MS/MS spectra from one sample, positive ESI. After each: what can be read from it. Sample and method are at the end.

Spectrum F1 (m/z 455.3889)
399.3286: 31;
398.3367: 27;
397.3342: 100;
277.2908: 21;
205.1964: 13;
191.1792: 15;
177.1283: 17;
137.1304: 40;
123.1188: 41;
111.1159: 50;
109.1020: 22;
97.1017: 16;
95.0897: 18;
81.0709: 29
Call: Ion formula C31H51O2+; adduct and structure open. This scan alone may not settle the call. Confidence 0.90. RT = 13.6 min.
Assigned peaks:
81.0709 C6H9+
97.1017 C7H13+
109.1020 C8H13+
111.1159 C8H15+
177.1283 C12H17O+
191.1792 C14H23+
205.1964 C15H25+
277.2908 C20H37+
399.3286 C27H43O2+

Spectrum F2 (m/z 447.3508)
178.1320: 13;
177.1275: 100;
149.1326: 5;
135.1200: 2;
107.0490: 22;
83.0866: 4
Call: Best ion formula, uncertain: C28H47O4+. Confidence 0.56. RT = 13.6 min.
Assigned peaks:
107.0490 C7H7O+
177.1275 C12H17O+

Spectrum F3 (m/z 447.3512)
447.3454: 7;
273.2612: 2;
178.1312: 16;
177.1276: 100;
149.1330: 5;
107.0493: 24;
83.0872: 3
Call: Best ion formula, uncertain: C28H47O4+. Confidence 0.56. RT = 13.7 min.
Assigned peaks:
107.0493 C7H7O+
177.1276 C12H17O+
447.3454 C28H47O4+ precursor

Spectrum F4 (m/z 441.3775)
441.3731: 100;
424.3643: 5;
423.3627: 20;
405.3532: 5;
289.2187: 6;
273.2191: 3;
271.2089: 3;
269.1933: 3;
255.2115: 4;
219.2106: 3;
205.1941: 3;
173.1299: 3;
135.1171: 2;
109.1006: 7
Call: Ion formula C30H49O2+; adduct and structure open. This scan alone may not settle the call. Confidence 0.96. RT = 13.7 min.
Assigned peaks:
109.1006 C8H13+
135.1171 C10H15+
205.1941 C15H25+
219.2106 C16H27+
255.2115 C19H27+
269.1933 C19H25O+
271.2089 C19H27O+
273.2191 C19H29O+
289.2187 C19H29O2+
405.3532 C30H45+
423.3627 C30H47O+
441.3731 C30H49O2+ precursor
Structure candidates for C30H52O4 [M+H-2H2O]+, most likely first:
Protopanaxatriol, CC(C)=CCCC(C)(O)C1CCC2(C)C1C(O)CC1C3(C)CCC(O)C(C)(C)C3C(O)CC12C (0.30)
something else (0.70)

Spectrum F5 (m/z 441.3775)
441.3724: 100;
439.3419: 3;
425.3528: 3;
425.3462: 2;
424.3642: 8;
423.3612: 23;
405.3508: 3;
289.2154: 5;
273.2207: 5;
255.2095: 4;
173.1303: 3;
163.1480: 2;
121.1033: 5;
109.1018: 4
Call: Ion formula C30H49O2+; adduct and structure open. This scan alone may not settle the call. Confidence 0.97. RT = 13.7 min.
Assigned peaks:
109.1018 C8H13+
163.1480 C12H19+
255.2095 C19H27+
273.2207 C19H29O+
289.2154 C19H29O2+
405.3508 C30H45+
423.3612 C30H47O+
425.3462 C29H45O2+
441.3724 C30H49O2+ precursor
Structure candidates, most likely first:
Protopanaxatriol, CC(C)=CCCC(C)(O)C1CCC2(C)C1C(O)CC1C3(C)CCC(O)C(C)(C)C3C(O)CC12C as [M+H-2H2O]+ (0.06)
CC(CCC1OC1(C)C)C1CCC2(C)C3CCC4C(C)(C)C(=O)CCC45CC35CCC12C as [M+H]+ (0.05)
CC(CC=CC(C)(C)O)C1CCC2(C)C3CCC4C(C)(C)C(=O)CCC45CC35CCC12C as [M+H]+ (0.04)
something else (0.85)

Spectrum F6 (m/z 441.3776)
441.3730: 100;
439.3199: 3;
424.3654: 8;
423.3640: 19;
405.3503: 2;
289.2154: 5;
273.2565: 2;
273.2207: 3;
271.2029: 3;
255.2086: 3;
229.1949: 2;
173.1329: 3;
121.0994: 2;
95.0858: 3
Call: Ion formula C30H49O2+; adduct and structure open. This scan alone may not settle the call. Confidence 0.92. RT = 13.7 min.
Assigned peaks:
95.0858 C7H11+
173.1329 C13H17+
229.1949 C17H25+
255.2086 C19H27+
271.2029 C19H27O+
273.2207 C19H29O+
273.2565 C20H33+
289.2154 C19H29O2+
405.3503 C30H45+
423.3640 C30H47O+
441.3730 C30H49O2+ precursor
Structure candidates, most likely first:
Protopanaxatriol, CC(C)=CCCC(C)(O)C1CCC2(C)C1C(O)CC1C3(C)CCC(O)C(C)(C)C3C(O)CC12C as [M+H-2H2O]+ (0.06)
CC(CCC1OC1(C)C)C1CCC2(C)C3CCC4C(C)(C)C(=O)CCC45CC35CCC12C as [M+H]+ (0.04)
CC(CC=CC(C)(C)O)C1CCC2(C)C3CCC4C(C)(C)C(=O)CCC45CC35CCC12C as [M+H]+ (0.03)
something else (0.87)

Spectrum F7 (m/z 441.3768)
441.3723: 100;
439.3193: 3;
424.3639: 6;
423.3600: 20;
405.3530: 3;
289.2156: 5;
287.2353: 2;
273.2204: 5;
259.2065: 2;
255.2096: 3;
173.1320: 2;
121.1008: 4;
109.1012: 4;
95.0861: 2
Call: Ion formula C30H49O2+; adduct and structure open. This scan alone may not settle the call. Confidence 0.91. RT = 13.7 min.
Assigned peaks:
95.0861 C7H11+
109.1012 C8H13+
173.1320 C13H17+
255.2096 C19H27+
259.2065 C18H27O+
273.2204 C19H29O+
287.2353 C20H31O+
289.2156 C19H29O2+
405.3530 C30H45+
423.3600 C30H47O+
441.3723 C30H49O2+ precursor

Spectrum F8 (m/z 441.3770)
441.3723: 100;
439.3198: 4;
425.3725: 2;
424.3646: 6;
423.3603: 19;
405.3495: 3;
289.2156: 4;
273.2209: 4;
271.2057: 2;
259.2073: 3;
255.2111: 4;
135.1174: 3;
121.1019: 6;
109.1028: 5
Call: Ion formula C30H49O2+; adduct and structure open. This scan alone may not settle the call. Confidence 0.98. RT = 13.7 min.
Assigned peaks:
109.1028 C8H13+
135.1174 C10H15+
255.2111 C19H27+
259.2073 C18H27O+
271.2057 C19H27O+
273.2209 C19H29O+
289.2156 C19H29O2+
405.3495 C30H45+
423.3603 C30H47O+
441.3723 C30H49O2+ precursor
Structure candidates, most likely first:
Protopanaxatriol, CC(C)=CCCC(C)(O)C1CCC2(C)C1C(O)CC1C3(C)CCC(O)C(C)(C)C3C(O)CC12C as [M+H-2H2O]+ (0.06)
CC(CCC1OC1(C)C)C1CCC2(C)C3CCC4C(C)(C)C(=O)CCC45CC35CCC12C as [M+H]+ (0.05)
CC(CC=CC(C)(C)O)C1CCC2(C)C3CCC4C(C)(C)C(=O)CCC45CC35CCC12C as [M+H]+ (0.04)
something else (0.85)

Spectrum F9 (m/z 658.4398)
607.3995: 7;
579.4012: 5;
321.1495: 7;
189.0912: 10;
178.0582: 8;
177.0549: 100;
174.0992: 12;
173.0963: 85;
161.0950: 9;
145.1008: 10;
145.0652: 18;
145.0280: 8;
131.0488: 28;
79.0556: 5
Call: Likely formula C38H56O8 ([M+NH4]+, ion C38H60NO8+). Confidence 0.74. RT = 13.7 min.
Assigned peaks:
79.0556 C6H7+
131.0488 C9H7O+
145.0280 C9H5O2+
145.0652 C10H9O+
145.1008 C11H13+
161.0950 C11H13O+
173.0963 C12H13O+
177.0549 C10H9O3+
189.0912 C12H13O2+
321.1495 C21H21O3+
579.4012 C37H55O5+

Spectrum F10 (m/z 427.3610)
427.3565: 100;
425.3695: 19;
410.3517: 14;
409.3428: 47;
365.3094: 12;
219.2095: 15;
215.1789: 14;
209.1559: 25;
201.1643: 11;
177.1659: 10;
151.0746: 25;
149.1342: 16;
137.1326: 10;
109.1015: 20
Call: Likely formula C29H46O2 ([M+H]+, ion C29H47O2+). Confidence 0.83. RT = 13.7 min.
Assigned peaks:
109.1015 C8H13+
137.1326 C10H17+
151.0746 C9H11O2+
177.1659 C13H21+
201.1643 C15H21+
209.1559 C13H21O2+
215.1789 C16H23+
219.2095 C16H27+
409.3428 C29H45O+
427.3565 C29H47O2+ precursor

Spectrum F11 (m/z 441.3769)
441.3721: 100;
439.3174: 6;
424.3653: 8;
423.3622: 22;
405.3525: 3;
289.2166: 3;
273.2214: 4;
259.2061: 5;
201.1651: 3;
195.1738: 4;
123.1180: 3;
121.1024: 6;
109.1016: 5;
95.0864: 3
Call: Ion formula C30H49O2+; adduct and structure open. This scan alone may not settle the call. Confidence 0.94. RT = 13.8 min.
Assigned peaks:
95.0864 C7H11+
109.1016 C8H13+
195.1738 C13H23O+
201.1651 C15H21+
259.2061 C18H27O+
273.2214 C19H29O+
289.2166 C19H29O2+
405.3525 C30H45+
423.3622 C30H47O+
441.3721 C30H49O2+ precursor

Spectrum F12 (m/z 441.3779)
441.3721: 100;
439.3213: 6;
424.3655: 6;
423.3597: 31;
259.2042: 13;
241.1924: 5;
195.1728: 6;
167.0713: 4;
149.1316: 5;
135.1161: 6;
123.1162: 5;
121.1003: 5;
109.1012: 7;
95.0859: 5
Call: Ion formula C30H49O2+; adduct and structure open. This scan alone may not settle the call. Confidence 0.97. RT = 13.8 min.
Assigned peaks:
95.0859 C7H11+
109.1012 C8H13+
135.1161 C10H15+
195.1728 C13H23O+
241.1924 C18H25+
259.2042 C18H27O+
423.3597 C30H47O+
441.3721 C30H49O2+ precursor
Structure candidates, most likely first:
Karounidiol, CC1(CO)CCC2(C)CCC3(C)C4=CCC5C(C)(CCC(O)C5(C)C)C4=CCC3(C)C2C1 as [M+H]+ (0.07)
C=C1C=C2C3CC(C)(C)CCC3(CO)CCC2C2(C)CCC3C(C)(C)C(O)CCC3(C)C12 as [M+H]+ (0.04)
Protopanaxatriol, CC(C)=CCCC(C)(O)C1CCC2(C)C1C(O)CC1C3(C)CCC(O)C(C)(C)C3C(O)CC12C as [M+H-2H2O]+ (0.03)
something else (0.86)

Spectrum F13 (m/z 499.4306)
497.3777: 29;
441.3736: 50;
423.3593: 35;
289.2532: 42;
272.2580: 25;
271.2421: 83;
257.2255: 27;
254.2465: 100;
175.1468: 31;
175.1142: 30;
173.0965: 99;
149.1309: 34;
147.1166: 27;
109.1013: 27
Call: Best ion formula, uncertain: C32H55N2O2+. This ion alone may not settle the call. Confidence 0.78. RT = 13.8 min.
Assigned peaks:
109.1013 C8H13+
173.0965 C12H13O+
175.1468 C13H19+
254.2465 C16H32NO+
271.2421 C20H31+
272.2580 C16H34NO2+
289.2532 C20H33O+
423.3593 C30H47O+
441.3736 C30H49O2+

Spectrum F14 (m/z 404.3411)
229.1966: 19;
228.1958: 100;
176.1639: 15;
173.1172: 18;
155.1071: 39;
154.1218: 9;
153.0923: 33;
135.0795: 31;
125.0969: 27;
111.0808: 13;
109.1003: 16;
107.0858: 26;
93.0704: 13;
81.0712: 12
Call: Low-mass fragments fit 81.0712 C6H9+. Formula candidates: C22H46NO5+ (score 0.29, explains 92%). RT = 13.8 min

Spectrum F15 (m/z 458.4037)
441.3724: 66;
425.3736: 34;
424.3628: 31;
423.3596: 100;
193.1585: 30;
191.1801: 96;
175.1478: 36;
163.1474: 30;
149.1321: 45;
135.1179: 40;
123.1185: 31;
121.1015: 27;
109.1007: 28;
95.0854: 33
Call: Likely formula C30H48O2 ([M+NH4]+, ion C30H52NO2+). This scan alone may not settle the call. Confidence 0.92. RT = 13.8 min.
Assigned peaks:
95.0854 C7H11+
109.1007 C8H13+
135.1179 C10H15+
163.1474 C12H19+
175.1478 C13H19+
191.1801 C14H23+
193.1585 C13H21O+
423.3596 C30H47O+
441.3724 C30H49O2+

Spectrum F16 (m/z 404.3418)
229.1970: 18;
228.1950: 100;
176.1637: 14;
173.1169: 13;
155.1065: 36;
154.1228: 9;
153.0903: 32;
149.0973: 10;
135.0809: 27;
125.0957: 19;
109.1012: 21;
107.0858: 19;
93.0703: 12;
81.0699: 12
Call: Not annotated. RT = 13.8 min

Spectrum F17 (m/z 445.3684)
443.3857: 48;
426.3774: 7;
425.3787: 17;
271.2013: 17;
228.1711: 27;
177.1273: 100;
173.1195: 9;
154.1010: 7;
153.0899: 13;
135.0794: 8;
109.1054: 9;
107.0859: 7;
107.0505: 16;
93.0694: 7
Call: Best ion formula, uncertain: C29H49O3+. Confidence 0.83. RT = 13.8 min.
Assigned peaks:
93.0694 C7H9+
107.0505 C7H7O+
107.0859 C8H11+
135.0794 C9H11O+
153.0899 C9H13O2+
177.1273 C12H17O+

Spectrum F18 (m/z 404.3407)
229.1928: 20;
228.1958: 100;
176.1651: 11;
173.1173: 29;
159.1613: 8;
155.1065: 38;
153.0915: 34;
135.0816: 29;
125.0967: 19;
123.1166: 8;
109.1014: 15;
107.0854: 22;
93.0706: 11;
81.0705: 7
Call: Low-mass fragments fit 159.1613 C7H19N4+, 93.0706 C7H9+, 81.0705 C6H9+. Formula candidates: C22H46NO5+ (score 0.20, explains 94%). RT = 13.9 min

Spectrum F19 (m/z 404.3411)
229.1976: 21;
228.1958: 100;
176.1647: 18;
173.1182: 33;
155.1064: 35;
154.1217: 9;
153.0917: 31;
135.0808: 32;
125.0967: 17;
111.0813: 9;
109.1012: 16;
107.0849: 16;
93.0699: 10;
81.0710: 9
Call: Low-mass fragments fit 81.0710 C6H9+. Formula candidates: C22H46NO5+ (score 0.27, explains 91%). RT = 13.9 min

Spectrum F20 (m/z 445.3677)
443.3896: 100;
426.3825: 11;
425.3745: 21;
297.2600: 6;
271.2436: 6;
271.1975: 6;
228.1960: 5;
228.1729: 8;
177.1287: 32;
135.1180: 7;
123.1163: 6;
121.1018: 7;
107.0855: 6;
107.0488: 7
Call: Ion formula C29H49O3+; adduct and structure open. This scan alone may not settle the call. Some main peaks are unassigned, so the spectrum may be mixed. RT = 13.9 min

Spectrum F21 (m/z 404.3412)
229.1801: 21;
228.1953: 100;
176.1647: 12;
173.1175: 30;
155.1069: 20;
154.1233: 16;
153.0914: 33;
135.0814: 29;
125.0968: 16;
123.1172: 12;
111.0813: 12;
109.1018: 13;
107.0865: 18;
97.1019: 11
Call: Low-mass fragments fit 109.1018 C8H13+, 107.0865 C8H11+, 97.1019 C7H13+. Formula candidates: C22H46NO5+ (score 0.13, explains 91%). RT = 13.9 min

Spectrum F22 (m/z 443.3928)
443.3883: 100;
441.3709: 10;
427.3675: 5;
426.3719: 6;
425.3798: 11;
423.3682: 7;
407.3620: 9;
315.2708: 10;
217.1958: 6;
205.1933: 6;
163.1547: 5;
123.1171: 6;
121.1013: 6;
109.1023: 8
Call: Likely formula C30H50O2 ([M+H]+, ion C30H51O2+). This scan alone may not settle the call. Confidence 0.87. RT = 14.0 min.
Assigned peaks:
109.1023 C8H13+
205.1933 C15H25+
217.1958 C16H25+
315.2708 C22H35O+
425.3798 C30H49O+
443.3883 C30H51O2+ precursor

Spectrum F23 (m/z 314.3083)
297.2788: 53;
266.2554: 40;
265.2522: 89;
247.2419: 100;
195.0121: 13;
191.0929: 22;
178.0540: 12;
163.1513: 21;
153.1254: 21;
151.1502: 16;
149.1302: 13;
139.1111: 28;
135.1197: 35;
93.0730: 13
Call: Tentatively the lipid FA 18:1 methyl ester (C19H36O2, [M+NH4]+). Confidence 0.58. RT = 14.0 min.
Assigned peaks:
139.1111 C9H15O+
247.2419 C18H31+
265.2522 C18H33O+
297.2788 C19H37O2+

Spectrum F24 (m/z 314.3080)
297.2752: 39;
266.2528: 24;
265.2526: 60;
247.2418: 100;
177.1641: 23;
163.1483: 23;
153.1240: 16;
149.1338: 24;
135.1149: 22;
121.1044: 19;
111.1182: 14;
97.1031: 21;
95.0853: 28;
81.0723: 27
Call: Tentatively the lipid FA 18:1 methyl ester (C19H36O2, [M+NH4]+). This scan alone may not settle the call. Confidence 0.52. RT = 14.0 min.
Assigned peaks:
95.0853 C7H11+
97.1031 C7H13+
111.1182 C8H15+
163.1483 C12H19+
247.2418 C18H31+
265.2526 C18H33O+

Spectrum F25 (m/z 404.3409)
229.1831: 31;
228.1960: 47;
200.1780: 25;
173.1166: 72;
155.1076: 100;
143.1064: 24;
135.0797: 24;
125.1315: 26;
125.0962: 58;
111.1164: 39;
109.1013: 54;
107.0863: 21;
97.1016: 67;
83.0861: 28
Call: Low-mass fragments fit 125.1315 C9H17+, 111.1164 C8H15+, 107.0863 C8H11+, 97.1016 C7H13+, 83.0861 C6H11+. Formula candidates: C22H46NO5+ (score 0.28, explains 89%). RT = 14.0 min

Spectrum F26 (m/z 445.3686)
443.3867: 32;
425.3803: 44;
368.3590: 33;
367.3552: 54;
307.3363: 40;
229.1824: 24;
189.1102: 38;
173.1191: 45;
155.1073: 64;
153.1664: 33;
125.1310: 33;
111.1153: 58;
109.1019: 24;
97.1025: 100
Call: Likely formula C29H48O3 ([M+H]+, ion C29H49O3+). Class: Steroids and steroid derivatives. This scan alone may not settle the call. Confidence 0.77. RT = 14.1 min.
Assigned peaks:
97.1025 C7H13+
109.1019 C8H13+
111.1153 C8H15+
125.1310 C9H17+
155.1073 C9H15O2+
173.1191 C9H17O3+
229.1824 C13H25O3+
307.3363 C22H43+

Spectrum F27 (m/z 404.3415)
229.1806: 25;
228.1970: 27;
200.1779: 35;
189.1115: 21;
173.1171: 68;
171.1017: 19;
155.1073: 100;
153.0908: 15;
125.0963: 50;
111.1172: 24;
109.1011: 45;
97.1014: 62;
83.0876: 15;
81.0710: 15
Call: Best ion formula, uncertain: C22H46NO5+. Confidence 0.63. RT = 14.1 min.
Assigned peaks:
81.0710 C6H9+
97.1014 C7H13+
109.1011 C8H13+
111.1172 C8H15+
125.0963 C8H13O+
153.0908 C9H13O2+
155.1073 C9H15O2+
171.1017 C9H15O3+
173.1171 C9H17O3+
189.1115 C9H17O4+
228.1970 C13H26NO2+
229.1806 C13H25O3+

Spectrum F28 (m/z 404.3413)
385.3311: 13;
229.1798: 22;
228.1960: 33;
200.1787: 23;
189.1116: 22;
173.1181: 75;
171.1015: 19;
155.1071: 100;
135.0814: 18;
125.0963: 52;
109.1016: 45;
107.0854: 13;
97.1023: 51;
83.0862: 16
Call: Low-mass fragments fit 97.1023 C7H13+, 83.0862 C6H11+. Formula candidates: C22H46NO5+ (score 0.26, explains 93%). RT = 14.1 min

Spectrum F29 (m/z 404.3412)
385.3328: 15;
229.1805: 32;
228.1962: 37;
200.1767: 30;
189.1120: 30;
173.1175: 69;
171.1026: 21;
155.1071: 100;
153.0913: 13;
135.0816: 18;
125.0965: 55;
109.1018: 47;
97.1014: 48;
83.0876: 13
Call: Best ion formula, uncertain: C22H46NO5+. Confidence 0.63. RT = 14.1 min.
Assigned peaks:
97.1014 C7H13+
109.1018 C8H13+
125.0965 C8H13O+
135.0816 C9H11O+
153.0913 C9H13O2+
155.1071 C9H15O2+
171.1026 C9H15O3+
173.1175 C9H17O3+
189.1120 C9H17O4+
228.1962 C13H26NO2+
229.1805 C13H25O3+

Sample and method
Organism: Euphorbia hyssopifolia
Mass spectrometer: Maxis II q-TOF
Study design: Untargeted LC-MS/MS profiling of various Euphorbia species and plant parts (stems, trunks, pools) with QC and solvent blank runs. The design compares species, with no intervention.
Preparation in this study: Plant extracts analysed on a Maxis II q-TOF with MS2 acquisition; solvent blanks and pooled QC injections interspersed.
Material: stem
Dataset: Various plant parts
